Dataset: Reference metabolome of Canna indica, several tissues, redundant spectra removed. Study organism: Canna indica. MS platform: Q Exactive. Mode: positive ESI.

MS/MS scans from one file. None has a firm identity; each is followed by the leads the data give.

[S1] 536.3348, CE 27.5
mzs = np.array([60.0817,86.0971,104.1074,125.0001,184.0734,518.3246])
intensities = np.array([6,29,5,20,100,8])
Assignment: Likely formula C26H50NO8P ([M+H]+, ion C26H51NO8P+). Likely class: Glycerophospholipids.
Peak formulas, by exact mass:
60.0817 = C3H10N+
86.0971 = C5H12N+
104.1074 = C5H14NO+
125.0001 = C2H6O4P+
184.0734 = C5H15NO4P+
518.3246 = C26H49NO7P+

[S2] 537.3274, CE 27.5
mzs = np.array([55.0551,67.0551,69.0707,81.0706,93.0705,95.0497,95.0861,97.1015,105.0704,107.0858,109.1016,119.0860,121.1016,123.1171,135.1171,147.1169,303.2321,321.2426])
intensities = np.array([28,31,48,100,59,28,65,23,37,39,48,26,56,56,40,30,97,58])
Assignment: Low-mass fragments fit 147.1169 C11H15+, 135.1171 C10H15+, 123.1171 C9H15+, 121.1016 C9H13+, 119.0860 C9H11+, 109.1016 C8H13+, 107.0858 C8H11+, 105.0704 C8H9+, 97.1015 C7H13+, 95.0861 C7H11+, 95.0497 C6H7O+, 93.0705 C7H9+, 81.0706 C6H9+.

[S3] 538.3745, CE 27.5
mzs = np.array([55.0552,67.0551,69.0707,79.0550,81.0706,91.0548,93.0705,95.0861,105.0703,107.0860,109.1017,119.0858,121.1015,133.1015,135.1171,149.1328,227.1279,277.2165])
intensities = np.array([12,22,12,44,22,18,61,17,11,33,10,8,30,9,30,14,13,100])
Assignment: Likely formula C30H48O7 ([M+NH4]+, ion C30H52NO7+).
Peak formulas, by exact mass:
55.0552 = C4H7+
67.0551 = C5H7+
69.0707 = C5H9+
79.0550 = C6H7+
81.0706 = C6H9+
91.0548 = C7H7+
93.0705 = C7H9+
95.0861 = C7H11+
105.0703 = C8H9+
107.0860 = C8H11+
109.1017 = C8H13+
119.0858 = C9H11+
121.1015 = C9H13+
133.1015 = C10H13+
135.1171 = C10H15+
149.1328 = C11H17+
227.1279 = C12H19O4+
277.2165 = C18H29O2+

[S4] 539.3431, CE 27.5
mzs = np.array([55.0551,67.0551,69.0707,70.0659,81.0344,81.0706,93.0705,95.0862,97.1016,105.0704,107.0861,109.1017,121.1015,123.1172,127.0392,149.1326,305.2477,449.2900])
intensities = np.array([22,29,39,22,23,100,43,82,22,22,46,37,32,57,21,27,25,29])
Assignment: Low-mass fragments fit 149.1326 C11H17+, 127.0392 C6H7O3+, 123.1172 C9H15+, 121.1015 C9H13+, 109.1017 C8H13+, 107.0861 C8H11+, 105.0704 C8H9+, 97.1016 C7H13+, 95.0862 C7H11+, 93.0705 C7H9+, 81.0706 C6H9+, 70.0659 C4H8N+. Often a marker: 70.0659 (proline immonium); isomers are possible.

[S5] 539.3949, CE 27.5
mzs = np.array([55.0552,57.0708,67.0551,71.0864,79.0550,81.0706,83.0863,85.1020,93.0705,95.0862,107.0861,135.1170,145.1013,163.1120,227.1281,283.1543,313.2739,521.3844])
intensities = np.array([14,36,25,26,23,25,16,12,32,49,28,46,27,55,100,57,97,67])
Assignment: Tentative composition C31H55O7+.
Peak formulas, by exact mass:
55.0552 = C4H7+
57.0708 = C4H9+
67.0551 = C5H7+
71.0864 = C5H11+
79.0550 = C6H7+
81.0706 = C6H9+
83.0863 = C6H11+
85.1020 = C6H13+
93.0705 = C7H9+
95.0862 = C7H11+
107.0861 = C8H11+
135.1170 = C10H15+
145.1013 = C11H13+
163.1120 = C11H15O+
227.1281 = C12H19O4+
283.1543 = C15H23O5+
313.2739 = C19H37O3+
521.3844 = C31H53O6+

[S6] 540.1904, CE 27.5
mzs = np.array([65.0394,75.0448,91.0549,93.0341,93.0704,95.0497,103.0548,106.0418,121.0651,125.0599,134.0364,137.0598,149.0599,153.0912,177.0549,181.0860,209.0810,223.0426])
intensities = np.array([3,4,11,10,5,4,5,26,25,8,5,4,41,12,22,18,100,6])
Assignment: Ranked ion formulas (unconfirmed): C25H34NO10S+ 0.24; C19H35NNaO15+ 0.11. Low-mass fragments fit 125.0599 C7H9O2+, 121.0651 C8H9O+, 103.0548 C8H7+, 93.0341 C6H5O+, 91.0549 C7H7+.

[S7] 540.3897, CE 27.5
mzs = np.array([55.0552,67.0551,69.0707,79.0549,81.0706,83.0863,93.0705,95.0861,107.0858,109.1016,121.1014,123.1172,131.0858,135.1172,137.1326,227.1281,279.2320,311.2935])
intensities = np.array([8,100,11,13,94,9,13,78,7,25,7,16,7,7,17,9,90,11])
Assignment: Likely formula C30H50O7 ([M+NH4]+, ion C30H54NO7+).
Peak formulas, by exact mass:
55.0552 = C4H7+
67.0551 = C5H7+
69.0707 = C5H9+
79.0549 = C6H7+
81.0706 = C6H9+
83.0863 = C6H11+
93.0705 = C7H9+
95.0861 = C7H11+
107.0858 = C8H11+
109.1016 = C8H13+
121.1014 = C9H13+
123.1172 = C9H15+
131.0858 = C10H11+
135.1172 = C10H15+
137.1326 = C10H17+
227.1281 = C12H19O4+
279.2320 = C18H31O2+

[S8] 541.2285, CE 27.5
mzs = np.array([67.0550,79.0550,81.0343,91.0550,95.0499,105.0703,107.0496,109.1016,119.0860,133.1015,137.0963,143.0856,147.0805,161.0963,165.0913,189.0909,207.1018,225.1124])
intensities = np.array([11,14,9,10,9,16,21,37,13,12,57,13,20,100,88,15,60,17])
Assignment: Tentative composition C26H37O12+.
Peak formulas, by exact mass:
67.0550 = C5H7+
79.0550 = C6H7+
81.0343 = C5H5O+
91.0550 = C7H7+
95.0499 = C6H7O+
105.0703 = C8H9+
107.0496 = C7H7O+
109.1016 = C8H13+
119.0860 = C9H11+
133.1015 = C10H13+
137.0963 = C9H13O+
143.0856 = C11H11+
147.0805 = C10H11O+
161.0963 = C11H13O+
165.0913 = C10H13O2+
189.0909 = C12H13O2+
207.1018 = C12H15O3+
225.1124 = C12H17O4+

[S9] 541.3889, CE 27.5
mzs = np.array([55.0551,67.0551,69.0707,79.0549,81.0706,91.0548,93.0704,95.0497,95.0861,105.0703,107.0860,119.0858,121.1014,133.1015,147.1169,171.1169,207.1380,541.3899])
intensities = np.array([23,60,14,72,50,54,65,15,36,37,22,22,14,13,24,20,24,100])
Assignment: Tentative composition C34H53O5+.
Peak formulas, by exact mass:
55.0551 = C4H7+
67.0551 = C5H7+
69.0707 = C5H9+
79.0549 = C6H7+
81.0706 = C6H9+
91.0548 = C7H7+
93.0704 = C7H9+
95.0497 = C6H7O+
95.0861 = C7H11+
105.0703 = C8H9+
107.0860 = C8H11+
119.0858 = C9H11+
121.1014 = C9H13+
133.1015 = C10H13+
147.1169 = C11H15+
171.1169 = C13H15+
207.1380 = C13H19O2+
541.3899 = C34H53O5+ (precursor)

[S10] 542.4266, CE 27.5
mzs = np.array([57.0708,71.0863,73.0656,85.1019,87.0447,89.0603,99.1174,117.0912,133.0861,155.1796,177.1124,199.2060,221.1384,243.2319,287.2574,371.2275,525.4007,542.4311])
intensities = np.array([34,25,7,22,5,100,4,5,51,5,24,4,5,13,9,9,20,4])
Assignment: Tentatively CCCCCCCCCCCOCCOCCOCCOCCOCCOCCOCCOCCO or a related isomer (C27H56O9, [M+NH4]+). Likely class: Organooxygen compounds.
Ranked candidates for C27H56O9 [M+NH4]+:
CCCCCCCCCCCOCCOCCOCCOCCOCCOCCOCCOCCO: 0.59
none of these: 0.41
Peak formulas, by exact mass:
57.0708 = C4H9+
71.0863 = C5H11+
73.0656 = C4H9O+
85.1019 = C6H13+
87.0447 = C4H7O2+
89.0603 = C4H9O2+
117.0912 = C6H13O2+
133.0861 = C6H13O3+
155.1796 = C11H23+
177.1124 = C8H17O4+
199.2060 = C13H27O+
221.1384 = C10H21O5+
243.2319 = C15H31O2+
525.4007 = C27H57O9+
542.4311 = C27H60NO9+ (precursor)

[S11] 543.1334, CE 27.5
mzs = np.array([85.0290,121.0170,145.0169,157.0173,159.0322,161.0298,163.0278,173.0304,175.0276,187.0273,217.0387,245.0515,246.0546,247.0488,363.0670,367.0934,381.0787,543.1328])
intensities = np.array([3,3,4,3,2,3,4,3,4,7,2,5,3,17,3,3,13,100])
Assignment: Low-mass fragments fit 85.0290 C4H5O2+.

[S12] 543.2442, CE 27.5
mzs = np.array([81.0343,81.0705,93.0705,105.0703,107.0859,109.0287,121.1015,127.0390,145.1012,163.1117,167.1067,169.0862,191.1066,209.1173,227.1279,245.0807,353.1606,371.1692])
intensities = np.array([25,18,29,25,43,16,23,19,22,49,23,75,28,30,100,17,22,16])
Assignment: Likely formula C26H38O12 ([M+H]+, ion C26H39O12+).
Peak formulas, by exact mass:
81.0343 = C5H5O+
81.0705 = C6H9+
93.0705 = C7H9+
105.0703 = C8H9+
107.0859 = C8H11+
109.0287 = C6H5O2+
121.1015 = C9H13+
127.0390 = C6H7O3+
145.1012 = C11H13+
163.1117 = C11H15O+
167.1067 = C10H15O2+
169.0862 = C9H13O3+
191.1066 = C12H15O2+
209.1173 = C12H17O3+
227.1279 = C12H19O4+
245.0807 = C14H13O4+
353.1606 = C18H25O7+

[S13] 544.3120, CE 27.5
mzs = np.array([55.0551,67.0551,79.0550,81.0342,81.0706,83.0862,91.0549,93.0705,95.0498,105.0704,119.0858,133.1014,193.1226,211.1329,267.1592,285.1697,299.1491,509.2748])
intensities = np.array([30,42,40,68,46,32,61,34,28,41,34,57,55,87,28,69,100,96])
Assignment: Tentative composition C27H46NO10+.
Peak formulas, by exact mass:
55.0551 = C4H7+
67.0551 = C5H7+
79.0550 = C6H7+
81.0342 = C5H5O+
81.0706 = C6H9+
83.0862 = C6H11+
91.0549 = C7H7+
93.0705 = C7H9+
95.0498 = C6H7O+
105.0704 = C8H9+
119.0858 = C9H11+
133.1014 = C10H13+
193.1226 = C12H17O2+
211.1329 = C12H19O3+
267.1592 = C15H23O4+
285.1697 = C15H25O5+
299.1491 = C15H23O6+
509.2748 = C27H41O9+

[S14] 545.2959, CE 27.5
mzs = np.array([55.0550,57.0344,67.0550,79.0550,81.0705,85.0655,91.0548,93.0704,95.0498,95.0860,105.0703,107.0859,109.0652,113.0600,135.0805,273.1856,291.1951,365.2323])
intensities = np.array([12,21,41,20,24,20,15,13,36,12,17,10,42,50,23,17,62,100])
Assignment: Likely formula C27H44O11 ([M+H]+, ion C27H45O11+).
Peak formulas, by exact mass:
55.0550 = C4H7+
57.0344 = C3H5O+
67.0550 = C5H7+
79.0550 = C6H7+
81.0705 = C6H9+
85.0655 = C5H9O+
91.0548 = C7H7+
93.0704 = C7H9+
95.0498 = C6H7O+
95.0860 = C7H11+
105.0703 = C8H9+
107.0859 = C8H11+
109.0652 = C7H9O+
113.0600 = C6H9O2+
135.0805 = C9H11O+
273.1856 = C18H25O2+

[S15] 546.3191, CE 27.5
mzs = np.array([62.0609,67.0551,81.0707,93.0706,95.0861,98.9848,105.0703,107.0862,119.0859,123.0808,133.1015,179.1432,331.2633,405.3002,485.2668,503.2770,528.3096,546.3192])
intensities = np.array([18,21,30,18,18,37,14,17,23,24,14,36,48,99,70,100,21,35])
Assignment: Likely formula C27H48NO8P ([M+H]+, ion C27H49NO8P+).
Ranked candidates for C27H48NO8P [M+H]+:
CCCCCc1oc(C=CCCCCCCCCC(=O)OCC(O)COP(=O)(O)OCCN)c(C)c1C (in silico): 0.14
CCCCCc1oc(C=CCCCCCCCCC(=O)OC(CO)COP(=O)(O)OCCN)c(C)c1C (in silico): 0.03
none of these: 0.83
Peak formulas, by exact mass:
62.0609 = C2H8NO+
67.0551 = C5H7+
81.0707 = C6H9+
93.0706 = C7H9+
95.0861 = C7H11+
98.9848 = H4O4P+
105.0703 = C8H9+
107.0862 = C8H11+
119.0859 = C9H11+
123.0808 = C8H11O+
133.1015 = C10H13+
179.1432 = C12H19O+
331.2633 = C22H35O2+
405.3002 = C25H41O4+
485.2668 = C25H42O7P+
503.2770 = C25H44O8P+
528.3096 = C27H47NO7P+
546.3192 = C27H49NO8P+ (precursor)
